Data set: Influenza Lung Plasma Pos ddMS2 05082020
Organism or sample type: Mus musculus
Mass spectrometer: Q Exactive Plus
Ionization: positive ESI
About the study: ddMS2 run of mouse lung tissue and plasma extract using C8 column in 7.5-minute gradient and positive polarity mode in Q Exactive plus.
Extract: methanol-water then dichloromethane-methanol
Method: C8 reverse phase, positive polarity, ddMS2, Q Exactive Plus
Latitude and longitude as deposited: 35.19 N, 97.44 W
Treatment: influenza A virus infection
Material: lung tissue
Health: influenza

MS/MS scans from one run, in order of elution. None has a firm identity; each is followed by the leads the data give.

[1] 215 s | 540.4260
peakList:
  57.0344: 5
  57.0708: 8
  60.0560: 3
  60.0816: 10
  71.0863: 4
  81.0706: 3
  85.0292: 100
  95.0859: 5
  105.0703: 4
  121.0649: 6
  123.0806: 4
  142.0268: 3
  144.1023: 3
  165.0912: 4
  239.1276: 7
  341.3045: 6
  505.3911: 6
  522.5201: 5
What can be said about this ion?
Best ion formula, uncertain: C31H58NO6+. (p = 0.80)

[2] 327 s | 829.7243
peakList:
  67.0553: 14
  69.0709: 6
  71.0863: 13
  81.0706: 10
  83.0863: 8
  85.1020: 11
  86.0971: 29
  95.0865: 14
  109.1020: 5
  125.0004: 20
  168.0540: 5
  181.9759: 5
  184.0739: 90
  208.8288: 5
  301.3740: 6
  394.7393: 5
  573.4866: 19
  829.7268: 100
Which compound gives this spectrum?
Low-mass fragments fit 95.0865 C7H11+, 86.0971 C5H12N+, 85.1020 C6H13+, 83.0863 C6H11+, 81.0706 C6H9+, 71.0863 C5H11+, 69.0709 C5H9+, 67.0553 C5H7+. Formula: undetermined. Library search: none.

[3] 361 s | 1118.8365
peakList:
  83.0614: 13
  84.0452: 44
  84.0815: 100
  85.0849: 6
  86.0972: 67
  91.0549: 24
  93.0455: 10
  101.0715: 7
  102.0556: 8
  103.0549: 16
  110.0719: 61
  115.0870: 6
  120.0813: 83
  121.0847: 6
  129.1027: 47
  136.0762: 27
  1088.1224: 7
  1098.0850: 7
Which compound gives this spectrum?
Low-mass fragments fit 120.0813 C8H10N+, 110.0719 C5H8N3+, 103.0549 C8H7+, 91.0549 C7H7+, 86.0972 C5H12N+, 84.0815 C5H10N+, 84.0452 C4H6NO+, 83.0614 C4H7N2+. Formula: undetermined. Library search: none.

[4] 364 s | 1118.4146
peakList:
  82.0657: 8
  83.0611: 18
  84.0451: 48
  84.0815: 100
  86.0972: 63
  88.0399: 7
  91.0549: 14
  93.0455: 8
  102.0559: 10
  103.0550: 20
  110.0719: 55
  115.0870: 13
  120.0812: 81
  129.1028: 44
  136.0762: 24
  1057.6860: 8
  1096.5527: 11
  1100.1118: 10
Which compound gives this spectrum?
Low-mass fragments fit 129.1028 C6H13N2O+, 120.0812 C8H10N+, 110.0719 C5H8N3+, 103.0550 C8H7+, 86.0972 C5H12N+, 84.0815 C5H10N+, 84.0451 C4H6NO+, 83.0611 C4H7N2+. Formula: undetermined. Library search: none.

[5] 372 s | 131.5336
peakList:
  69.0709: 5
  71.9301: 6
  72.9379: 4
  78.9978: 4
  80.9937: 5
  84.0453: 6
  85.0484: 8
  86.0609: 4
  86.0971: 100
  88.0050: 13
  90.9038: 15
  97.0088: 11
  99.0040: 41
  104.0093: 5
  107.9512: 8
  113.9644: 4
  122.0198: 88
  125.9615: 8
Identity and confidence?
Formula: undetermined. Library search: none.

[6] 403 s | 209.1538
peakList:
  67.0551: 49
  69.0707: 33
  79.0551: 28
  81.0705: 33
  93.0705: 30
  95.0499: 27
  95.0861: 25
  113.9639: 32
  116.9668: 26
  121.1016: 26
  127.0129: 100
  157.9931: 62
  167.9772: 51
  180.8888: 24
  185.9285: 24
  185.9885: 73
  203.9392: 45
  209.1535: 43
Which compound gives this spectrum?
Best ion formula, uncertain: C13H21O2+. This scan alone may not settle the call. Some main peaks are unassigned, so the spectrum may be mixed.
